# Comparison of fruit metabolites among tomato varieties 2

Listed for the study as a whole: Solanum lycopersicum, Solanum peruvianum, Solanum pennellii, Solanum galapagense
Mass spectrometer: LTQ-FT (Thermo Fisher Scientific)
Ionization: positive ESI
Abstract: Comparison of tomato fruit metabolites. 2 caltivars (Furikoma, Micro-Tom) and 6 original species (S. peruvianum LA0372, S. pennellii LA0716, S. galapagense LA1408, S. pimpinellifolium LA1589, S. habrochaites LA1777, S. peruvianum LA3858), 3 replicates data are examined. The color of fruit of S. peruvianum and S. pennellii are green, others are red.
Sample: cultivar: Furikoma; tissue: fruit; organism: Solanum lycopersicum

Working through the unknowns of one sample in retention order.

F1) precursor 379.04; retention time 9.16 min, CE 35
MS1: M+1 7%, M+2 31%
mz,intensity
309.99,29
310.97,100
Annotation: Likely inorganic or metal-containing ion. This scan alone may not settle the call. (p = 0.78)

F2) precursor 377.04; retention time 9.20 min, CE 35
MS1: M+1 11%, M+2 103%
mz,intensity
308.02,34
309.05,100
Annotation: Likely inorganic or metal-containing ion. This scan alone may not settle the call. (p = 0.78)

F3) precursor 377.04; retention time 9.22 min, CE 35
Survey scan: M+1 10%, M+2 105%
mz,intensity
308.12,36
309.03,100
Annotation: Likely inorganic or metal-containing ion. This scan alone may not settle the call. (p = 0.78)

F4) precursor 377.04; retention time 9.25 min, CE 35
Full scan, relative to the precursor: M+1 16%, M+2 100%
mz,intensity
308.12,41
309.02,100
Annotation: Likely inorganic or metal-containing ion. This scan alone may not settle the call. (p = 0.78)

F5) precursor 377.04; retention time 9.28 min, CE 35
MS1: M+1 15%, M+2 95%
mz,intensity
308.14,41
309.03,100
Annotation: Likely inorganic or metal-containing ion. This scan alone may not settle the call. (p = 0.78)

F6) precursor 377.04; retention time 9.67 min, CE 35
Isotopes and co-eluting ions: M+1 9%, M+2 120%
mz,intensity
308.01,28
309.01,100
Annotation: Likely inorganic or metal-containing ion. This scan alone may not settle the call. (p = 0.78)

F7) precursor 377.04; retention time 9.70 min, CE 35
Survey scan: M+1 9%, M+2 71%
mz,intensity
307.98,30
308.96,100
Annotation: Likely inorganic or metal-containing ion. This scan alone may not settle the call. (p = 0.78)

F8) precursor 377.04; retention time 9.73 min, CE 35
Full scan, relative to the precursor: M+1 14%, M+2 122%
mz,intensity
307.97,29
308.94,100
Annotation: Likely inorganic or metal-containing ion. This scan alone may not settle the call. (p = 0.78)

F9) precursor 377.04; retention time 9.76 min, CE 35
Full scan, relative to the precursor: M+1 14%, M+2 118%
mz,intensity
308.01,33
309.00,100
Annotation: Likely inorganic or metal-containing ion. This scan alone may not settle the call. (p = 0.78)

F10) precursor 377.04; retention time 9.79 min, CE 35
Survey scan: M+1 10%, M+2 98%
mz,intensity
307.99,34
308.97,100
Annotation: Likely inorganic or metal-containing ion. This scan alone may not settle the call. (p = 0.78)

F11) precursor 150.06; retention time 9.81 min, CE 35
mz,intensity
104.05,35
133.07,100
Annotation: The ion is C5H12NO2S+. This scan alone may not settle the call.

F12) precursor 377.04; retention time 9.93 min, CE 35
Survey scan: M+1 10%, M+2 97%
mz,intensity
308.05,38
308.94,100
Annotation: Likely inorganic or metal-containing ion. This scan alone may not settle the call. (p = 0.78)

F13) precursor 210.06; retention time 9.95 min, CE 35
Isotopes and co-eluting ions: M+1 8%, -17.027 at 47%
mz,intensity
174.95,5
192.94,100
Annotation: The ion is C6H12NO7+. This scan alone may not settle the call.

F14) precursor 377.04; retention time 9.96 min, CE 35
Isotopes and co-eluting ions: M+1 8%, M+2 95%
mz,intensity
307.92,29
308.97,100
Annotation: Likely inorganic or metal-containing ion. This scan alone may not settle the call. (p = 0.78)

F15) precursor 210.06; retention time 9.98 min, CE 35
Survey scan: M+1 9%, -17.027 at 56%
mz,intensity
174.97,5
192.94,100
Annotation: The ion is C6H12NO7+. This scan alone may not settle the call.

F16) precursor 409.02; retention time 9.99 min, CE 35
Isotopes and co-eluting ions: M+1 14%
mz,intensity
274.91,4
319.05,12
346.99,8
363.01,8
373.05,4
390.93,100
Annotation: Likely inorganic or metal-containing ion. This scan alone may not settle the call. (p = 0.78)

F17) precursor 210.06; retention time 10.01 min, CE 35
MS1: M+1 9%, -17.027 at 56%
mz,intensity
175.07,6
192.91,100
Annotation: The ion is C6H12NO7+. This scan alone may not settle the call.

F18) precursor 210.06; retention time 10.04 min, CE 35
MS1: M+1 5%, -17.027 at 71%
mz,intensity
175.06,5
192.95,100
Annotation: The ion is C6H12NO7+. This scan alone may not settle the call.

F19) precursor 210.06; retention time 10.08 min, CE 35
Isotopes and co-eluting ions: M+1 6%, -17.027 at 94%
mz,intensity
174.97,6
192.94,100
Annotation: The ion is C6H12NO7+. This scan alone may not settle the call.

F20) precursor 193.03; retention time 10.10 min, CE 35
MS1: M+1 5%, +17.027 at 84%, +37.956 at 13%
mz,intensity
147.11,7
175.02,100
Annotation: The ion is C6H9O7+. This scan alone may not settle the call.

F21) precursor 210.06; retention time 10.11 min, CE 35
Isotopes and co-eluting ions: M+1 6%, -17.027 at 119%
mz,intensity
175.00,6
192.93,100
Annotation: The ion is C6H12NO7+. This scan alone may not settle the call.

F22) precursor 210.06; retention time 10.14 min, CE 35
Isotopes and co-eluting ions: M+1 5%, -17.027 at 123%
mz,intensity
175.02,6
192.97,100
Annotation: The ion is C6H12NO7+. This scan alone may not settle the call.

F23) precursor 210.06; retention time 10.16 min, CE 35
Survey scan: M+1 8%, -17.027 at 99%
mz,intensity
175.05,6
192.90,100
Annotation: The ion is C6H12NO7+. This scan alone may not settle the call.

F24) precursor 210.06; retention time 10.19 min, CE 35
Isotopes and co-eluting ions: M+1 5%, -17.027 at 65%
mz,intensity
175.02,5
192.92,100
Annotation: The ion is C6H12NO7+. This scan alone may not settle the call.

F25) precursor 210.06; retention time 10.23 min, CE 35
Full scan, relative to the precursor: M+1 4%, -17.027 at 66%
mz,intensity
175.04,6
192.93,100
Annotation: The ion is C6H12NO7+. This scan alone may not settle the call.

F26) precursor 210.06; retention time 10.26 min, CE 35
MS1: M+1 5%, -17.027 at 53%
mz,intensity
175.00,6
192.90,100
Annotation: The ion is C6H12NO7+. This scan alone may not settle the call.

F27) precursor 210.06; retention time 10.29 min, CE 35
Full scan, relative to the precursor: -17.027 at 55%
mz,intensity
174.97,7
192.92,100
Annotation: The ion is C6H12NO7+. This scan alone may not settle the call.

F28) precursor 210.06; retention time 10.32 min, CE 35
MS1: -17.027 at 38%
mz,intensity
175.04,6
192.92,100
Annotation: The ion is C6H12NO7+. This scan alone may not settle the call.

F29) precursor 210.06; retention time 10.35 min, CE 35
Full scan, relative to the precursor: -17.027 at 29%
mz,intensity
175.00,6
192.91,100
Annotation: Best ion formula, uncertain: C6H12NO7+. Another ion of the same compound would help confirm this.

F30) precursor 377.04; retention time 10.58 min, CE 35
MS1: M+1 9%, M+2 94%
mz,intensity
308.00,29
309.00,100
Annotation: Likely inorganic or metal-containing ion. This scan alone may not settle the call. (p = 0.78)
